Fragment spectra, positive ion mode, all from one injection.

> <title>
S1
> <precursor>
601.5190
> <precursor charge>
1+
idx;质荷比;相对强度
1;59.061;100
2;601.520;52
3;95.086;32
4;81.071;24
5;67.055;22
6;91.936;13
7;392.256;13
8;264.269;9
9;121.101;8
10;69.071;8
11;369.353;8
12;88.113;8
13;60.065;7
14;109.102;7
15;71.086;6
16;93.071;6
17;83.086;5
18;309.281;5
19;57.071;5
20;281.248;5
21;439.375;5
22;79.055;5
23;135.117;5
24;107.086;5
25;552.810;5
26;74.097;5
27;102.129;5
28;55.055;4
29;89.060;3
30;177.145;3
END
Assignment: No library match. No formula scored well. Small ions: 135.117 C10H15+, 121.101 C9H13+, 109.102 C8H13+, 95.086 C7H11+, 93.071 C7H9+, 88.113 C5H14N+, 83.086 C6H11+, 81.071 C6H9+, 79.055 C6H7+, 71.086 C5H11+, 69.071 C5H9+, 67.055 C5H7+, 59.061 C2H7N2+, 57.071 C4H9+. Eluted at 637 s.

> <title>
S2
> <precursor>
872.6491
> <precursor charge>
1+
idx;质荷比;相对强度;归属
1;872.652;100;C50H92NNaO7P+ precursor
2;146.982;69;C2H5NaO4P+
3;86.097;57;C5H12N+
4;184.074;45;
5;88.113;41;C5H14N+
6;69.071;35;C5H9+
7;813.575;35;C47H83NaO7P+ (C3H9N lost)
8;83.086;31;C6H11+
9;97.102;25;C7H13+
10;689.586;20;
11;81.071;16;C6H9+
12;71.086;16;C5H11+
13;67.055;13;C5H7+
14;95.086;13;C7H11+
15;111.118;11;C8H15+
16;814.579;11;
17;71.074;11;
18;93.070;9;C7H9+
19;79.055;8;C6H7+
20;85.102;8;C6H13+
21;125.000;4;
22;109.102;4;C8H13+
23;575.503;4;
24;107.086;3;C8H11+
25;690.591;3;
26;119.086;3;C9H11+
27;74.097;3;C4H12N+
28;123.118;3;C9H15+
29;483.326;2;
30;102.128;2;
31;133.102;2;
32;792.145;2;
33;398.838;2;
34;121.102;2;
35;105.071;2;
36;91.055;2;
END
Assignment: Probably PC O-42:5, C50H92NO7P, as [M+Na]+. This ion alone may not settle the call. Eluted at 647 s.

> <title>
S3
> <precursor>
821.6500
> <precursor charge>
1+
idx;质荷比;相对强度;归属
1;88.113;100;C5H14N+
2;184.073;99;
3;59.061;74;C2H7N2+
4;821.652;55;C46H91N2NaO6P+ precursor
5;86.097;46;C5H12N+
6;638.584;36;
7;146.982;24;C2H5NaO4P+
8;762.576;18;C43H82NNaO6P+ (C3H9N lost)
9;639.587;12;
10;95.086;11;C7H11+
11;74.097;11;C4H12N+
12;102.128;10;C6H16N+
13;125.001;9;
14;81.071;8;C6H9+
15;69.071;8;C5H9+
16;763.575;8;C42H81N2NaO6P+ (C4H10 lost)
17;185.078;7;
18;79.055;6;C6H7+
19;57.071;6;C4H9+
20;67.055;6;C5H7+
21;399.364;5;C28H47O+
22;109.102;4;
23;71.074;3;
24;104.108;3;
25;60.082;3;
26;91.055;3;
27;85.102;3;
28;97.102;3;
29;367.340;3;
30;60.065;3;
31;277.217;3;
32;749.551;2;
33;83.086;2;
34;107.086;2;
35;133.102;2;
36;145.102;2;
END
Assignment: Best ion formula, uncertain: C46H91N2NaO6P+. Eluted at 649 s.

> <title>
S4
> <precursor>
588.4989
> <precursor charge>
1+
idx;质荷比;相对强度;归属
1;369.352;100;C27H45+
2;147.117;21;C11H15+
3;370.355;19;
4;161.133;19;C12H17+
5;109.102;18;C8H13+
6;59.061;17;
7;135.117;16;C10H15+
8;95.086;14;C7H11+
9;81.071;12;C6H9+
10;83.086;9;C6H11+
11;149.133;8;C11H17+
12;175.148;8;C13H19+
13;69.071;6;C5H9+
14;97.102;6;C7H13+
15;215.180;6;C16H23+
16;133.102;6;C10H13+
17;111.117;5;C8H15+
18;107.086;5;C8H11+
19;123.117;5;C9H15+
20;121.102;5;C9H13+
21;93.070;5;C7H9+
22;203.180;4;C15H23+
23;119.086;4;C9H11+
24;243.211;4;
25;57.071;4;
26;71.086;4;
27;189.164;4;
28;233.226;4;
29;105.070;4;
30;259.243;3;
31;287.274;2;
32;217.195;2;
33;67.055;2;
END
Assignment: [M+NH4]+ of C37H62O4; a weak lead is CCC(C)C(=O)OCCCCC(=O)OC1CCC2(C)C(=CCC3C2CCC2(C)C(C(C)CCCC(C)C)CCC32)C1 or something close to it. Class: Steroids and steroid derivatives. Eluted at 650 s.
Ranked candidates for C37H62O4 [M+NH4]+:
- CC(C)CCCC(C)C1CCC2C3CC=C4CC(OC(=O)CCCCCCCCC(=O)O)CCC4(C)C3CCC12C: 30%
- CCC(C)C(=O)OCCCCC(=O)OC1CCC2(C)C(=CCC3C2CCC2(C)C(C(C)CCCC(C)C)CCC32)C1: 8%
- COCC(=O)CC(CC(C)C)C(=O)OC1CCC2(C)C(=CCC3C2CCC2(C)C(C(C)CCCC(C)C)CCC32)C1: 5%
- CCCCCCOC(=O)CCC(=O)OC1CCC2(C)C(=CCC3C2CCC2(C)C(C(C)CCCC(C)C)CCC32)C1: 3%
- none of these: 54%

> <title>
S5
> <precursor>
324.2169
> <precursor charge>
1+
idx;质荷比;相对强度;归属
1;149.024;100;C8H5O3+ (C10H25NO lost)
2;205.086;15;
3;150.027;5;
4;86.097;4;
5;57.071;2;
END
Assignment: [M+NH4]+ of C18H26O4; a weak lead is 2-O-(3-methylbutyl) 1-O-pentyl benzene-1,2-dicarboxylate, CCCCCOC(=O)c1ccccc1C(=O)OCCC(C)C or something close to it. Class: Benzene and substituted derivatives. Eluted at 640 s.

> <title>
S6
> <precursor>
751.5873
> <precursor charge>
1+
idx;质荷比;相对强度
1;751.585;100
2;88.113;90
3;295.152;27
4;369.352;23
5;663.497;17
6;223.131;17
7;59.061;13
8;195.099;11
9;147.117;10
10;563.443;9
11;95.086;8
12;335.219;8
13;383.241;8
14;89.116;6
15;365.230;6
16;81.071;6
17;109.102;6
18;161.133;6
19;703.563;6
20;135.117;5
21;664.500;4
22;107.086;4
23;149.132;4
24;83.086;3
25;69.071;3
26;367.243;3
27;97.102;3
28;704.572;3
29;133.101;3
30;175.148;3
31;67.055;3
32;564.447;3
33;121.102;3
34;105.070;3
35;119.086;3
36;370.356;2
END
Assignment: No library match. Tentative formulas, best first: C43H79N2O8+ (score 0.15, explains 93%). Small ions: 161.133 C12H17+, 147.117 C11H15+, 135.117 C10H15+, 109.102 C8H13+, 95.086 C7H11+, 88.113 C5H14N+, 81.071 C6H9+, 59.061 C2H7N2+. Eluted at 651 s.

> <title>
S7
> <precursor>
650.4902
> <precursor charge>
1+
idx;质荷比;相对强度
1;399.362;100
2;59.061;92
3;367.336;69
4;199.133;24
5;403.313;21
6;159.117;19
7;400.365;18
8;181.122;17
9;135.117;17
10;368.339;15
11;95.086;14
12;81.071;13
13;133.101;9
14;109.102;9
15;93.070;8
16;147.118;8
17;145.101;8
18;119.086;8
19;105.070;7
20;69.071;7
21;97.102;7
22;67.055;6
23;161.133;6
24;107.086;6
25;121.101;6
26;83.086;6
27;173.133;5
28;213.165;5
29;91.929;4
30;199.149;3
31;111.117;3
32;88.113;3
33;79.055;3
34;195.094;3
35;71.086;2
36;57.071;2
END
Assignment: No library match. No formula scored well. Small ions: 173.133 C13H17+, 161.133 C12H17+, 159.117 C12H15+, 147.118 C11H15+, 145.101 C11H13+, 135.117 C10H15+, 133.101 C10H13+, 121.101 C9H13+, 119.086 C9H11+, 109.102 C8H13+, 107.086 C8H11+, 105.070 C8H9+, 97.102 C7H13+, 95.086 C7H11+, 93.070 C7H9+, 83.086 C6H11+, 81.071 C6H9+, 69.071 C5H9+, 67.055 C5H7+, 59.061 C2H7N2+. Eluted at 636 s.

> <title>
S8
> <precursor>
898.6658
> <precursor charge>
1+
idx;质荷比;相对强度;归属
1;898.666;100;C52H94NNaO7P+ precursor
2;146.982;56;C2H5NaO4P+
3;86.097;52;C5H12N+
4;95.086;35;C7H11+
5;839.594;31;C49H85NaO7P+ (C3H9N lost)
6;81.071;31;C6H9+
7;67.055;27;C5H7+
8;69.071;20;C5H9+
9;184.074;19;
10;83.086;17;C6H11+
11;109.102;17;C8H13+
12;88.113;15;C5H14N+
13;715.602;14;
14;97.102;10;C7H13+
15;840.596;9;
16;79.055;8;C6H7+
17;71.074;6;
18;123.117;6;C9H15+
19;93.071;3;C7H9+
20;119.086;3;C9H11+
21;91.055;3;C7H7+
22;111.117;3;C8H15+
23;71.086;3;C5H11+
24;121.102;3;C9H13+
25;716.602;3;
26;601.524;2;C39H69O4+
27;107.086;2;
28;85.102;2;
29;855.942;2;
30;458.073;2;
31;811.097;2;
32;137.133;2;
33;193.951;2;
34;835.659;2;
35;652.605;2;
36;266.191;1;
END
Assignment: Probably PC O-44:6, C52H94NO7P, as [M+Na]+. This ion alone may not settle the call. Eluted at 651 s.

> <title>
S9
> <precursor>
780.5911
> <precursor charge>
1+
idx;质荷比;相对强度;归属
1;59.061;100;
2;639.571;57;C43H75O3+ (C2H8NO4P lost)
3;389.305;34;C25H41O3+
4;116.144;33;C7H18N+
5;71.086;29;C5H11+
6;57.071;25;C4H9+
7;81.071;23;C6H9+
8;184.074;21;C5H15NO4P+
9;95.086;21;C7H11+
10;85.102;20;C6H13+
11;640.576;17;
12;67.055;17;C5H7+
13;369.351;15;
14;392.290;14;
15;69.071;12;C5H9+
16;93.070;12;C7H9+
17;88.113;12;C5H14N+
18;109.102;10;C8H13+
19;86.097;9;C5H12N+
20;57.034;9;C3H5O+
21;227.129;9;C12H19O4+
22;79.055;9;C6H7+
23;91.055;8;C7H7+
24;83.086;8;C6H11+
25;146.982;8;
26;117.147;8;
27;97.102;8;C7H13+
28;135.117;7;C10H15+
29;105.070;7;C8H9+
30;107.086;7;C8H11+
31;119.086;6;C9H11+
32;147.118;6;C11H15+
33;121.102;4;C9H13+
34;370.356;4;
35;133.101;4;
36;125.096;4;
END
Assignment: Ion formula C45H83NO7P+; adduct and structure open. Class: Glycerophospholipids. Eluted at 639 s.

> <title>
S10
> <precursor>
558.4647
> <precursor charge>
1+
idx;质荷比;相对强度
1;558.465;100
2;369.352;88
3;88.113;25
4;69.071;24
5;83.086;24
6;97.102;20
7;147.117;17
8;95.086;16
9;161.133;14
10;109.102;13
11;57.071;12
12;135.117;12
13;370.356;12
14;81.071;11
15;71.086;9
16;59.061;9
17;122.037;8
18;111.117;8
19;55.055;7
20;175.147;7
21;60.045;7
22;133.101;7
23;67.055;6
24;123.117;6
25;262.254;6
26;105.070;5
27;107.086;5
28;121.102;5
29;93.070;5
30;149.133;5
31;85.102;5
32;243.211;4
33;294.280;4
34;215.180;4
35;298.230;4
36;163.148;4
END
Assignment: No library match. No formula scored well. Small ions: 161.133 C12H17+, 149.133 C11H17+, 147.117 C11H15+, 135.117 C10H15+, 133.101 C10H13+, 123.117 C9H15+, 121.102 C9H13+, 111.117 C8H15+, 109.102 C8H13+, 107.086 C8H11+, 105.070 C8H9+, 97.102 C7H13+, 95.086 C7H11+, 93.070 C7H9+, 88.113 C5H14N+, 85.102 C6H13+, 83.086 C6H11+, 81.071 C6H9+, 71.086 C5H11+, 69.071 C5H9+, 67.055 C5H7+, 60.045 C2H6NO+, 59.061 C2H7N2+, 57.071 C4H9+, 55.055 C4H7+. Eluted at 635 s.

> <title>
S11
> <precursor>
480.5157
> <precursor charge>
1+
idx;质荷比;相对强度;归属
1;88.113;100;C5H14N+
2;480.514;66;C32H66NO+ precursor
3;89.116;25;
4;71.086;4;
5;57.071;3;
END
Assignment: Best ion formula, uncertain: C32H66NO+. A better scan would help confirm this. Eluted at 651 s.
Ranked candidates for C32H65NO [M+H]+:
- CCCCCCCCCCCCCCCCCCCCCCCCCCC(=O)NCCCCC (in silico): 6%
- N-hexadecylhexadecanamide, CCCCCCCCCCCCCCCCNC(=O)CCCCCCCCCCCCCCC: 5%
- N-tetradecyloctadecanamide, CCCCCCCCCCCCCCCCCC(=O)NCCCCCCCCCCCCCC: 4%
- none of these: 85%

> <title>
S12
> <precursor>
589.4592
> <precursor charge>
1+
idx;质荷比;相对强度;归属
1;589.459;100;C38H62NaO3+ precursor
2;221.115;69;C11H18NaO3+
3;59.061;7;
4;95.086;4;C7H11+
5;222.119;4;
6;109.102;4;C8H13+
7;81.071;3;C6H9+
8;147.117;3;C11H15+
9;135.117;3;
10;69.071;1;
END
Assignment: A weak lead: CE 11:2;O, C38H62O3, [M+Na]+. Eluted at 644 s.

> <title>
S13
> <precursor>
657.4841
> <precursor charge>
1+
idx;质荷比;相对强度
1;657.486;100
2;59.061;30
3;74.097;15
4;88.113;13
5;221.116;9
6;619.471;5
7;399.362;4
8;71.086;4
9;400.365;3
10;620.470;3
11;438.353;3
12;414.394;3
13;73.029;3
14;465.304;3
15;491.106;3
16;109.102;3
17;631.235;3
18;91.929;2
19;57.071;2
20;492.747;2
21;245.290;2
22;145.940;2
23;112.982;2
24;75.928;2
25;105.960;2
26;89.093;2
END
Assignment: Best ion formula, uncertain: C39H70KO5+. This ion alone may not settle the call. Eluted at 634 s.

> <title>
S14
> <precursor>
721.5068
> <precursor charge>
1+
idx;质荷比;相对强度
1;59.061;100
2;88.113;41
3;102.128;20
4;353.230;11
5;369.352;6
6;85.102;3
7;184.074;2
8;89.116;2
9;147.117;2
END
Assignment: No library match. No formula scored well. Small ions: 102.128 C6H16N+, 88.113 C5H14N+, 59.061 C2H7N2+. Eluted at 635 s.

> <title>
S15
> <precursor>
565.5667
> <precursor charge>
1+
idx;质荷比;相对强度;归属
1;310.310;100;C20H40NO+
2;282.279;99;C18H36NO+
3;565.567;50;C36H73N2O2+ precursor
4;281.295;25;C18H37N2+
5;309.327;24;C20H41N2+
6;299.306;14;C18H39N2O+
7;327.337;13;C20H43N2O+
8;283.283;11;
9;311.314;10;
END
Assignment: Likely N-[2-(hexadecanoylamino)ethyl]octadecanamide, CCCCCCCCCCCCCCCCCC(=O)NCCNC(=O)CCCCCCCCCCCCCCC or a close isomer (C36H72N2O2, [M+H]+). Class: Fatty Acyls. Eluted at 642 s.
Ranked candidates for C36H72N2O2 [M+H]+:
- N-[2-(hexadecanoylamino)ethyl]octadecanamide, CCCCCCCCCCCCCCCCCC(=O)NCCNC(=O)CCCCCCCCCCCCCCC: 73%
- none of these: 27%

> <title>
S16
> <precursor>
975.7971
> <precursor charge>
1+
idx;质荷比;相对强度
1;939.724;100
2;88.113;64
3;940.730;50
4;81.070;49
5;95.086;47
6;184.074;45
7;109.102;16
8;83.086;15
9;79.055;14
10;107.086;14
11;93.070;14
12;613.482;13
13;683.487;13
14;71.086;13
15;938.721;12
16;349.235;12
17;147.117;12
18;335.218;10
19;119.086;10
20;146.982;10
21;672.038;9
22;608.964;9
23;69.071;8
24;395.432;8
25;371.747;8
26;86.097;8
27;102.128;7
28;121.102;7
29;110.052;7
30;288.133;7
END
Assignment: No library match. No formula scored well. Small ions: 147.117 C11H15+, 121.102 C9H13+, 119.086 C9H11+, 109.102 C8H13+, 107.086 C8H11+, 102.128 C6H16N+, 95.086 C7H11+, 93.070 C7H9+, 88.113 C5H14N+, 86.097 C5H12N+, 83.086 C6H11+, 81.070 C6H9+, 79.055 C6H7+, 71.086 C5H11+, 69.071 C5H9+. Eluted at 639 s.

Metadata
Run type: pooled QC
Dataset: Metabolic detection of malignant brain gliomas through lipidomic analysis
Tags: Malignant brain gliomas, Lipidomics
